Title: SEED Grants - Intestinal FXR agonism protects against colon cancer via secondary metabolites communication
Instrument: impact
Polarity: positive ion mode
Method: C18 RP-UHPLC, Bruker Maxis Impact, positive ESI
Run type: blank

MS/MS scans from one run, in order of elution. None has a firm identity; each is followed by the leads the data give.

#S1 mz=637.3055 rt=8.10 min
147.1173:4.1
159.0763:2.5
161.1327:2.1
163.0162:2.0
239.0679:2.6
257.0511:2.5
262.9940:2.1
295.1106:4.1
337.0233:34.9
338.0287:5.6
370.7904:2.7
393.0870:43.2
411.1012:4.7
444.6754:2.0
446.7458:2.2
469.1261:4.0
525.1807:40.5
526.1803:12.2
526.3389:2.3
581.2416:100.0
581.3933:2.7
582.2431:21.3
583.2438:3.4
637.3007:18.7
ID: Tentative composition C33H51O8P2+.
Annotated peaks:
- 147.1173 C11H15+
- 295.1106 C22H15O+
- 337.0233 C11H15O8P2+
- 393.0870 C15H23O8P2+
- 525.1807 C25H35O8P2+
- 581.2416 C29H43O8P2+ loss of C4H8
- 637.3007 C33H51O8P2+ (precursor)
Ranked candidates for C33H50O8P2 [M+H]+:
- CC(C)(C)c1ccc(OP2(=O)OCC3(CO2)COP(=O)(Oc2ccc(C(C)(C)C)cc2C(C)(C)C)OC3)c(C(C)(C)C)c1 (47%)
- not listed (53%)

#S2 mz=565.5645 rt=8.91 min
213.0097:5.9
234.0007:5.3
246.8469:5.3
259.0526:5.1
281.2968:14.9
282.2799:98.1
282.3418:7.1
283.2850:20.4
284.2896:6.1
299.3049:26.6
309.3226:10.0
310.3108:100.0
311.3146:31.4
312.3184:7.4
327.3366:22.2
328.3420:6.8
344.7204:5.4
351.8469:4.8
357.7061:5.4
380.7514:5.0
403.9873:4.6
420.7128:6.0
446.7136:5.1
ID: [M+H]+ of C36H72N2O2; probably N-[2-(hexadecanoylamino)ethyl]octadecanamide, CCCCCCCCCCCCCCCCCC(=O)NCCNC(=O)CCCCCCCCCCCCCCC or a near isomer. A better scan would help confirm this.
Annotated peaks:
- 282.2799 C18H36NO+
- 299.3049 C18H39N2O+
- 310.3108 C20H40NO+
- 327.3366 C20H43N2O+
Ranked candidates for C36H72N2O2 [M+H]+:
- N-[2-(hexadecanoylamino)ethyl]octadecanamide, CCCCCCCCCCCCCCCCCC(=O)NCCNC(=O)CCCCCCCCCCCCCCC (74%)
- not listed (26%)

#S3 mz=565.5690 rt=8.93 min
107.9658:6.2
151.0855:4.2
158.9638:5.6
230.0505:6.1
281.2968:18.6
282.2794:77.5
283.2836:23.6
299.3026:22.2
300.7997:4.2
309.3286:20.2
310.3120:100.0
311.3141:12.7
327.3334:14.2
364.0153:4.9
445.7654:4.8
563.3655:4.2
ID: Tentative composition C36H73N2O2+. A better scan would help confirm this.

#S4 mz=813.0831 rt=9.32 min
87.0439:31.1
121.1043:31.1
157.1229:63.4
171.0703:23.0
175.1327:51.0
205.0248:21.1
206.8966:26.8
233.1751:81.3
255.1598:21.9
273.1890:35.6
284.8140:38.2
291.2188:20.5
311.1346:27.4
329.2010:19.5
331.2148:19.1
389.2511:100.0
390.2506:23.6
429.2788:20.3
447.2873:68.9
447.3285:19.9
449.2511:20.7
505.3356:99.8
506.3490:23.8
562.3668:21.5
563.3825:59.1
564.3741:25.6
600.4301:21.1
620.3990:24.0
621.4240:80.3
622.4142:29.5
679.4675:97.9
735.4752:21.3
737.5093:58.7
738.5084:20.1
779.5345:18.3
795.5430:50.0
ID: Small ions: 157.1229 C9H17O2+, 87.0439 C4H7O2+.

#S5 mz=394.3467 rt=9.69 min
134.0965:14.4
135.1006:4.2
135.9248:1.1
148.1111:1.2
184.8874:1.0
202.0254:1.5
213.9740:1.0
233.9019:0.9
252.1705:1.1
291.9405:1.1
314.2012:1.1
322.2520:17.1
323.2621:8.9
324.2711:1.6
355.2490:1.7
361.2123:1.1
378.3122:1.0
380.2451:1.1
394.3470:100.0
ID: [M+H]+ of C28H43N; probably DODPA, CC(C)(C)CC(C)(C)c1ccc(Nc2ccc(C(C)(C)CC(C)(C)C)cc2)cc1 or a near isomer. A better scan would help confirm this.
Annotated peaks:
- 134.0965 C9H12N+
- 148.1111 C10H14N+
- 322.2520 C23H32N+ loss of C5H12
- 394.3470 C28H44N+ (precursor)
Ranked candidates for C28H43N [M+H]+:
- DODPA, CC(C)(C)CC(C)(C)c1ccc(Nc2ccc(C(C)(C)CC(C)(C)C)cc2)cc1 (43%)
- CCCCCC(C)(C)c1ccc(Nc2ccc(C(C)(C)CCCCC)cc2)cc1 (9%)
- CCCC(C)C(C)(C)c1ccc(Nc2ccc(C(C)(C)C(C)CCC)cc2)cc1 (3%)
- not listed (45%)

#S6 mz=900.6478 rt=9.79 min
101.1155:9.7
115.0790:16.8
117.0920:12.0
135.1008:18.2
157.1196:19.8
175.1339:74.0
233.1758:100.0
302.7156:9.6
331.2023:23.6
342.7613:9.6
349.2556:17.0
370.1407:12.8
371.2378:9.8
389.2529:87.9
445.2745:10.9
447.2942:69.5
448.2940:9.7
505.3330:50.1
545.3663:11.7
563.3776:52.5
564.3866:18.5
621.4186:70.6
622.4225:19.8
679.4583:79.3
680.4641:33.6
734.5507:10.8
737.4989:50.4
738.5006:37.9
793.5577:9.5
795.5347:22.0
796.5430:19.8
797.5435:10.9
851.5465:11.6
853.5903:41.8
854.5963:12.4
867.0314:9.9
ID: Small ions: 135.1008 C6H15O3+.

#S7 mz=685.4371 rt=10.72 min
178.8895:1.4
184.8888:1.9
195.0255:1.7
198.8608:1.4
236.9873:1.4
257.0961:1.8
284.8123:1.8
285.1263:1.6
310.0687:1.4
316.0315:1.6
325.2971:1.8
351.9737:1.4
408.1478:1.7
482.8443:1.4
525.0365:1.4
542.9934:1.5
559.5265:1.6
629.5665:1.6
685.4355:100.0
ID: Tentative composition C42H63NaO4P+. A better scan would help confirm this.

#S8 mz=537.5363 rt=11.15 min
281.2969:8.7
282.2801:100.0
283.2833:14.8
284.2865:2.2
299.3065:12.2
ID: Tentatively N-[2-(hexadecanoylamino)ethyl]hexadecanamide, CCCCCCCCCCCCCCCC(=O)NCCNC(=O)CCCCCCCCCCCCCCC or a related isomer (C34H68N2O2, [M+H]+). A better scan would help confirm this.
Annotated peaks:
- 282.2801 C18H36NO+
- 299.3065 C18H39N2O+
Ranked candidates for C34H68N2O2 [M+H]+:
- N-[2-(hexadecanoylamino)ethyl]hexadecanamide, CCCCCCCCCCCCCCCC(=O)NCCNC(=O)CCCCCCCCCCCCCCC (68%)
- not listed (32%)

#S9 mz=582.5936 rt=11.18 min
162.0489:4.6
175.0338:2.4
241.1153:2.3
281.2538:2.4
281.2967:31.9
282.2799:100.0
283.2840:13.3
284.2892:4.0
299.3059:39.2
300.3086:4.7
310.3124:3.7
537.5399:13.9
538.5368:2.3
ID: [M+NH4]+ of C36H72N2O2; probably N-[2-(hexadecanoylamino)ethyl]octadecanamide, CCCCCCCCCCCCCCCCCC(=O)NCCNC(=O)CCCCCCCCCCCCCCC or a near isomer.
Annotated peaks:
- 282.2799 C18H36NO+
- 299.3059 C18H39N2O+
Ranked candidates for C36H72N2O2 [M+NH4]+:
- N-[2-(hexadecanoylamino)ethyl]octadecanamide, CCCCCCCCCCCCCCCCCC(=O)NCCNC(=O)CCCCCCCCCCCCCCC (70%)
- not listed (30%)

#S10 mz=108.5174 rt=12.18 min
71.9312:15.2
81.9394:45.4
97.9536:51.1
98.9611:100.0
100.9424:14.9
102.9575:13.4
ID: Likely inorganic or metal-containing ion.

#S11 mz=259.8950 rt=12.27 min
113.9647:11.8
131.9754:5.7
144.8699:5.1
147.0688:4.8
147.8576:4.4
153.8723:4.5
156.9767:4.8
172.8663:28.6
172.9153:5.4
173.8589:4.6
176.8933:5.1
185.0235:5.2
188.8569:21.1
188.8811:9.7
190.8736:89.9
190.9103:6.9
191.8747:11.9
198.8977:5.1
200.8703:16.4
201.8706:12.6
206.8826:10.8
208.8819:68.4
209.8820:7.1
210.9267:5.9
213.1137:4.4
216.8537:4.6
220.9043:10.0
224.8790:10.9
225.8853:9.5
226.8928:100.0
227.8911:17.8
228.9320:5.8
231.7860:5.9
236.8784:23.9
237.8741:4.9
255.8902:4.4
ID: Likely inorganic or metal-containing ion.

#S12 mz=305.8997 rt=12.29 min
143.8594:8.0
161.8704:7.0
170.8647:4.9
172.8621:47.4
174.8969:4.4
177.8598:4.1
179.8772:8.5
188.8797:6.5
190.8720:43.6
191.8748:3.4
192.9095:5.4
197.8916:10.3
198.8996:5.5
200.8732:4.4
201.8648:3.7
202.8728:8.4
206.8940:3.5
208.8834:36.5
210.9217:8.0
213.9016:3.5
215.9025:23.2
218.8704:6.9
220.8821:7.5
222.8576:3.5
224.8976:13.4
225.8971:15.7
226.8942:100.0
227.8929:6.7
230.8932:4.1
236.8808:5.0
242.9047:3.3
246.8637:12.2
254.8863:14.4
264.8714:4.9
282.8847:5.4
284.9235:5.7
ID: Likely inorganic or metal-containing ion.

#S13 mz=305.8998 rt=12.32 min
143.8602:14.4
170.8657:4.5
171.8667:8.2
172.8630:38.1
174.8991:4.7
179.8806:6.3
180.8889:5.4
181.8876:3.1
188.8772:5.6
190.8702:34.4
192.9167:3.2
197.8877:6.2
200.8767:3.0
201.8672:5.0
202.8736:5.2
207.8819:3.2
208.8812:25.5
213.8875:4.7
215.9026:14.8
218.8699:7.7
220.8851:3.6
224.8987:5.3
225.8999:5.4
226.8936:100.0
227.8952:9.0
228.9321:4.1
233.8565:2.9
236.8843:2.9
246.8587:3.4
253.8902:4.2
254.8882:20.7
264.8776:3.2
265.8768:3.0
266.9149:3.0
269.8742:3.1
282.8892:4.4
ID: Likely inorganic or metal-containing ion.

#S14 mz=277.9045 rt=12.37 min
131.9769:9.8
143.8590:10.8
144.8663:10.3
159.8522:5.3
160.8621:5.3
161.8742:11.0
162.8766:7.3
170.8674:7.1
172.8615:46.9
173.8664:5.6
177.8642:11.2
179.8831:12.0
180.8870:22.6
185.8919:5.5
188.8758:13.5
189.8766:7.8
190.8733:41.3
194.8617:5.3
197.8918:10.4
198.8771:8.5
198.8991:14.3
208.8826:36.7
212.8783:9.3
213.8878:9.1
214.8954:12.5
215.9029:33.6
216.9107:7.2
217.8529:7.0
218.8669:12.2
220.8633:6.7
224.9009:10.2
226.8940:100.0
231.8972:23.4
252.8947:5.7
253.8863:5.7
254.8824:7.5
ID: Likely inorganic or metal-containing ion.

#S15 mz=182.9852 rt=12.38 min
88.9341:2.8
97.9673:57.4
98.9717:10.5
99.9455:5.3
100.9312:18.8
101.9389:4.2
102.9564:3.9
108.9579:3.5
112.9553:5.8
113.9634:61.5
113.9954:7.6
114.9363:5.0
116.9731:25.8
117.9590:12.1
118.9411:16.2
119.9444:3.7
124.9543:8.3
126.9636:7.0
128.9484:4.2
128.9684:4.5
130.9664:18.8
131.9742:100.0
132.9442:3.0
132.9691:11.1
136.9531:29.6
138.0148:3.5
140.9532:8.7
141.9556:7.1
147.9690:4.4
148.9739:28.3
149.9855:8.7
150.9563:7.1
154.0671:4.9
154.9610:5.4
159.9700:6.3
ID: Likely inorganic or metal-containing ion.

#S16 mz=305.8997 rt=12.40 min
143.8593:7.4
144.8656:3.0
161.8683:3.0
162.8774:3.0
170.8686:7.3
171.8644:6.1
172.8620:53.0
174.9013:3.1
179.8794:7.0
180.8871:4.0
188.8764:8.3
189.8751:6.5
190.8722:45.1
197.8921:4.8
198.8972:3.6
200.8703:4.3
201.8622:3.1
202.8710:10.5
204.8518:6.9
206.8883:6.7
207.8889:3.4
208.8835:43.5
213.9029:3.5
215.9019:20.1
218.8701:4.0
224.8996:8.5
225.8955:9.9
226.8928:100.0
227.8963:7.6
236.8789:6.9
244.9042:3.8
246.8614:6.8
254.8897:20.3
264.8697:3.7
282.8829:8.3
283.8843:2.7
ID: Likely inorganic or metal-containing ion.

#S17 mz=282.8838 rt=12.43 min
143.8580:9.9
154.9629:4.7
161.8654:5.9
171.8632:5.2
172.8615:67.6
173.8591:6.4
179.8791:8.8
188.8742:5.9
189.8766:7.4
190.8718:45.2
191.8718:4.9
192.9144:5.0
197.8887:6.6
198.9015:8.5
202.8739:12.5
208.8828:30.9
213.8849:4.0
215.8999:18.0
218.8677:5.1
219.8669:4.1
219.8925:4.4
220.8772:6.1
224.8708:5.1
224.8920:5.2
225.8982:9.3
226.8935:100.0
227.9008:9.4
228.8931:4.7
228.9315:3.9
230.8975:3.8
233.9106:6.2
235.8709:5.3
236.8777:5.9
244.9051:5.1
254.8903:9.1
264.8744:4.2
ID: Likely inorganic or metal-containing ion.

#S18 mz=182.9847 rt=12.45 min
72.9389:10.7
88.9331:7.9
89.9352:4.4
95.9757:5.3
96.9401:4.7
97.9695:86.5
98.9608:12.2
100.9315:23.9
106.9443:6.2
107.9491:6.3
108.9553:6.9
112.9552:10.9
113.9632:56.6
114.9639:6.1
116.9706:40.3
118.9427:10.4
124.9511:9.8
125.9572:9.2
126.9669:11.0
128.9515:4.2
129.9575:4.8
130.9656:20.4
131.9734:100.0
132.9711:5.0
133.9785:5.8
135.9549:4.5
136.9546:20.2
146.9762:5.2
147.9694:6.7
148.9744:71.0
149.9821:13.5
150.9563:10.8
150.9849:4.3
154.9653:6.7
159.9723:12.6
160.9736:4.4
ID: Likely inorganic or metal-containing ion.
